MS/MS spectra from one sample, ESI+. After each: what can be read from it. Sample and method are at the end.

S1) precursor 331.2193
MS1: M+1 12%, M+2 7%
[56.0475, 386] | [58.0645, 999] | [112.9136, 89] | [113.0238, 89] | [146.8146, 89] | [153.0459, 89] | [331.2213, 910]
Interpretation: Candidate ion formulas, none certain: C20H31N2S+ 0.11. Small ions: 113.0238 C5H5O3+, 58.0645 C3H8N+, 56.0475 C3H6N+. Observed at 1259 s. Collision energy 20.

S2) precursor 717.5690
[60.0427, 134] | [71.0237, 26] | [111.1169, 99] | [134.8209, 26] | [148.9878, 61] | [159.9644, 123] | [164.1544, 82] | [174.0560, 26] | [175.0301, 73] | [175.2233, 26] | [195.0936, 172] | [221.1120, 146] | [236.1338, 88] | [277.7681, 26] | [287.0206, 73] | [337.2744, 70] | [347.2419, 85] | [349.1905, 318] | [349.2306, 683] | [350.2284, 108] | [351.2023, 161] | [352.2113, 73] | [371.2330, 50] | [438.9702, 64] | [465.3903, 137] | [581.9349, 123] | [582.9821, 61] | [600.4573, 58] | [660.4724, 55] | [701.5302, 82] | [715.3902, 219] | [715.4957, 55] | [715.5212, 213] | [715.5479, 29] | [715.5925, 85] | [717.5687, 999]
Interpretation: Small ions: 111.1169 C8H15+, 60.0427 C2H6NO+. The spectrum may be mixed. Observed at 1259 s. Collision energy 20.

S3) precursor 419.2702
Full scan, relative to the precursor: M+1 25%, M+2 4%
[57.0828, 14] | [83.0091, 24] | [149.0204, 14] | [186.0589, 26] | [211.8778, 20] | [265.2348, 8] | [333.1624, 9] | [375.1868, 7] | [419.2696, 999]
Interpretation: Best ion formula, uncertain: C23H40NaO5+. Another ion of the same compound would help confirm this. Observed at 1260 s. Collision energy 20.

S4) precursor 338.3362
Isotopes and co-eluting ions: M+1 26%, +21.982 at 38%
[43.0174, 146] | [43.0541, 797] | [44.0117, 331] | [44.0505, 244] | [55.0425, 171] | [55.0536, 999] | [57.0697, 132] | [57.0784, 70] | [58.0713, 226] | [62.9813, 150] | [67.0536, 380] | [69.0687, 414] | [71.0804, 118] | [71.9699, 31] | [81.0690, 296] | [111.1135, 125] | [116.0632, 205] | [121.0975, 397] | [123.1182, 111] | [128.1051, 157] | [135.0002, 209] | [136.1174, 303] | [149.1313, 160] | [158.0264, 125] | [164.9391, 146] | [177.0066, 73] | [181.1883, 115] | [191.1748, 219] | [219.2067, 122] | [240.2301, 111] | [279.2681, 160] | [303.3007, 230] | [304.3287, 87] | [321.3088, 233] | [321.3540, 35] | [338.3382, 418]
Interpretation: Best ion formula, uncertain: C22H44NO+. A better scan would help confirm this. (p = 0.81). Observed at 1260 s. Collision energy 20.
Peak assignments: 43.0174 C2H3O+; 43.0541 C3H7+; 44.0117 CH2NO+; 44.0505 C2H6N+; 55.0536 C4H7+; 57.0697 C4H9+; 67.0536 C5H7+; 69.0687 C5H9+; 81.0690 C6H9+; 128.1051 C7H14NO+; 149.1313 C11H17+; 240.2301 C15H30NO+; 279.2681 C19H35O+; 303.3007 C22H39+; 338.3382 C22H44NO+ precursor

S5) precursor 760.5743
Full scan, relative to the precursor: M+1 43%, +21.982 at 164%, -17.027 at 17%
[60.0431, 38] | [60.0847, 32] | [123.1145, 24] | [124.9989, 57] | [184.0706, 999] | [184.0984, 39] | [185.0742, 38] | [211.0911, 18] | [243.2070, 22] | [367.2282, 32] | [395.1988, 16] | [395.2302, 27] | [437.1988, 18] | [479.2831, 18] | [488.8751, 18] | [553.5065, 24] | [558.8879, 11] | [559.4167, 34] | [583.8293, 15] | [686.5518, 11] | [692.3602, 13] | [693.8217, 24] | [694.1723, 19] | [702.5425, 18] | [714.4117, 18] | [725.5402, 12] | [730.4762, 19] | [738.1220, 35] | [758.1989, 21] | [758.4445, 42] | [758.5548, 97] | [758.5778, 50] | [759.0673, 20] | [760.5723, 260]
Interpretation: Likely formula C42H82NO8P ([M+H]+, ion C42H83NO8P+). (p = 0.92). Observed at 1260 s. Collision energy 20.
Peak assignments: 124.9989 C2H6O4P+; 184.0706 C5H15NO4P+; 760.5723 C42H83NO8P+ precursor

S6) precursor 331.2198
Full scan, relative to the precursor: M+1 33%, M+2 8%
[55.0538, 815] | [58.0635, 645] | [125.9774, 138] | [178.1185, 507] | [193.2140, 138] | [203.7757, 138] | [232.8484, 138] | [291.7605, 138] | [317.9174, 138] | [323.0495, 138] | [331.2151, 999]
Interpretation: Small ions: 58.0635 C3H8N+, 55.0538 C4H7+. Observed at 1260 s. Collision energy 20.

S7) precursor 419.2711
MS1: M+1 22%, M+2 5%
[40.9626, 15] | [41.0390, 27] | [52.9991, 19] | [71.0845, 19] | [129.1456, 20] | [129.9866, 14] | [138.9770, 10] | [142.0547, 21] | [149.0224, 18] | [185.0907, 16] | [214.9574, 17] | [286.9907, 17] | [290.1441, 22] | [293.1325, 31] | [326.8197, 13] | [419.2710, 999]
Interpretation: Best ion formula, uncertain: C23H40NaO5+. Another ion of the same compound would help confirm this. (p = 0.60). Observed at 1260 s. Collision energy 20.
Peak assignments: 41.0390 C3H5+; 52.9991 CH2NaO+; 71.0845 C5H11+; 149.0224 C8H5O3+; 185.0907 C11H14NaO+; 293.1325 C14H22NaO5+; 419.2710 C23H40NaO5+ precursor

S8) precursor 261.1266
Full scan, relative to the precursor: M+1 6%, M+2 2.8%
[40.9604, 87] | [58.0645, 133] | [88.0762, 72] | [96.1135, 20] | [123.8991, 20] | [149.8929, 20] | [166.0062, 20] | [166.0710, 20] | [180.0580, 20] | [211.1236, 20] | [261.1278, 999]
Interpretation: Small ions: 88.0762 C4H10NO+, 58.0645 C3H8N+. Observed at 1261 s. Collision energy 20.

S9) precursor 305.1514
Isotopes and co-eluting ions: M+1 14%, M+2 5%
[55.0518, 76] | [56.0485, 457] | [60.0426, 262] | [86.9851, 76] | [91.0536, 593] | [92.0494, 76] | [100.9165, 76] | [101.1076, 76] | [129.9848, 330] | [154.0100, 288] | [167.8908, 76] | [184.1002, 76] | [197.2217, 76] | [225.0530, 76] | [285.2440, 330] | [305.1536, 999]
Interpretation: Small ions: 101.1076 C5H13N2+, 60.0426 C2H6NO+, 56.0485 C3H6N+. Observed at 1261 s. Collision energy 20.

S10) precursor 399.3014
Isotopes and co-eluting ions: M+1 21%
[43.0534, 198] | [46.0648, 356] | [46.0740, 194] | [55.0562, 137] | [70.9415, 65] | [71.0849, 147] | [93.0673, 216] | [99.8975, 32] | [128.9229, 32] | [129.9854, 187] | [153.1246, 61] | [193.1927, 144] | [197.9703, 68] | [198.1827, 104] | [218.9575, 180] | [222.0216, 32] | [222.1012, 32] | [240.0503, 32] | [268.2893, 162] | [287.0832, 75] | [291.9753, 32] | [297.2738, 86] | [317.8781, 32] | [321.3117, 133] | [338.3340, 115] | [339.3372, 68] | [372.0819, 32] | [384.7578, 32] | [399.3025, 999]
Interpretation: Small ions: 71.0849 C5H11+, 46.0648 C2H8N+, 43.0534 C3H7+. Observed at 1262 s. Collision energy 20.

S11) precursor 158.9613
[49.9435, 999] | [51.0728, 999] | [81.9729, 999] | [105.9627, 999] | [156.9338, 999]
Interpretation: Reads as inorganic or metal-containing ion. (p = 0.65). Observed at 1262 s. Collision energy 20.

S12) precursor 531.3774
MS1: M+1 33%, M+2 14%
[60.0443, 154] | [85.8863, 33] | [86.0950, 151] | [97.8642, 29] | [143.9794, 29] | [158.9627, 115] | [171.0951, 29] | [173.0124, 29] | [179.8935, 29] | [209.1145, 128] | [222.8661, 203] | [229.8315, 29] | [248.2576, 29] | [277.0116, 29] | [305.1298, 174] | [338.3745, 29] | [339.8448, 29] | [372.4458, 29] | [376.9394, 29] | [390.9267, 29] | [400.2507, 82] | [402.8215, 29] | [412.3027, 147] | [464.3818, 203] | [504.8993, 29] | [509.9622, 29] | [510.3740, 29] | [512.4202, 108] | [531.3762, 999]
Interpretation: Small ions: 86.0950 C5H12N+, 60.0443 C2H6NO+. Commonly read as 86.0950 (leucine or isoleucine immonium), though other structures fit. Observed at 1262 s. Collision energy 20.

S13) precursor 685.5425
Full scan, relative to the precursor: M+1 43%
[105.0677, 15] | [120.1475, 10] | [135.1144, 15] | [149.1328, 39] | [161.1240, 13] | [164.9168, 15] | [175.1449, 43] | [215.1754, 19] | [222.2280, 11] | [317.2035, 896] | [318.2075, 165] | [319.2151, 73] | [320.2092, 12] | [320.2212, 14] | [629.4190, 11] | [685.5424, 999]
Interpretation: Likely formula C45H74O3 ([M+Na]+, ion C45H74NaO3+). Class: Steroids and steroid derivatives. (p = 0.81). Observed at 1263 s. Collision energy 20.
Peak assignments: 149.1328 C11H17+; 317.2035 C18H30NaO3+; 685.5424 C45H74NaO3+ precursor

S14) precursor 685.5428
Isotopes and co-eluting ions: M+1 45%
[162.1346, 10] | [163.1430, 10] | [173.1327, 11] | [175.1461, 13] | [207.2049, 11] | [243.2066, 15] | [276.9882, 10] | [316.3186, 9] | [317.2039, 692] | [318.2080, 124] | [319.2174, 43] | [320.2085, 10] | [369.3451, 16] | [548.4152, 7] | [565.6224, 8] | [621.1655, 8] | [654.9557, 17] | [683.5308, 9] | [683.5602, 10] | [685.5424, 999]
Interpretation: Likely formula C45H74O3 ([M+Na]+, ion C45H74NaO3+). (p = 0.81). Observed at 1263 s. Collision energy 20.
Peak assignments: 317.2039 C18H30NaO3+; 685.5424 C45H74NaO3+ precursor

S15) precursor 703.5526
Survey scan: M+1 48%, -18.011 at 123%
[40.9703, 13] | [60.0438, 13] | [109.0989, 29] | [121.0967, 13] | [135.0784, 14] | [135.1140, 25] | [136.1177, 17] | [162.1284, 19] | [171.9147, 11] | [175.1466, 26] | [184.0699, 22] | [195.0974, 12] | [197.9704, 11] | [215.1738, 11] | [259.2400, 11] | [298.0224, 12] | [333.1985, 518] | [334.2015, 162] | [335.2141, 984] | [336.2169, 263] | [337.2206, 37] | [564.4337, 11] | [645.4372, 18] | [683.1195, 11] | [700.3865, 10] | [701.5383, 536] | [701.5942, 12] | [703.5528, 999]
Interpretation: Likely formula C45H76O4 ([M+Na]+, ion C45H76NaO4+). A better scan would help confirm this. (p = 0.70). Observed at 1263 s. Collision energy 20.
Peak assignments: 333.1985 C18H30NaO4+; 335.2141 C18H32NaO4+; 703.5528 C45H76NaO4+ precursor

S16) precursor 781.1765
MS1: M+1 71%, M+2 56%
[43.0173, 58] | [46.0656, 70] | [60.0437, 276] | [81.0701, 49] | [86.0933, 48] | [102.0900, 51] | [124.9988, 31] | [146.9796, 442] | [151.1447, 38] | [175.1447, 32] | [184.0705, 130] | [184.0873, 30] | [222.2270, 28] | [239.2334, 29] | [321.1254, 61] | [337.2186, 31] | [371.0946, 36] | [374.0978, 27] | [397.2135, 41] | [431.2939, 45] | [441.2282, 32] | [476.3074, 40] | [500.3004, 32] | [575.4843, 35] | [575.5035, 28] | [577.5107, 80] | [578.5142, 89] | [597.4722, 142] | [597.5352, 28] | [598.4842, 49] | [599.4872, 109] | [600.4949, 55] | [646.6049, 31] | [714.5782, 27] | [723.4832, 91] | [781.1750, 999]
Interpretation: Small ions: 81.0701 C6H9+, 60.0437 C2H6NO+, 46.0656 C2H8N+, 43.0173 C2H3O+. Observed at 1263 s. Collision energy 20.

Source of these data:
Source: Homo sapiens
Instrument: Bruker TIMS tof MS
Extract: untreated raw urine
Material: urine
Sample: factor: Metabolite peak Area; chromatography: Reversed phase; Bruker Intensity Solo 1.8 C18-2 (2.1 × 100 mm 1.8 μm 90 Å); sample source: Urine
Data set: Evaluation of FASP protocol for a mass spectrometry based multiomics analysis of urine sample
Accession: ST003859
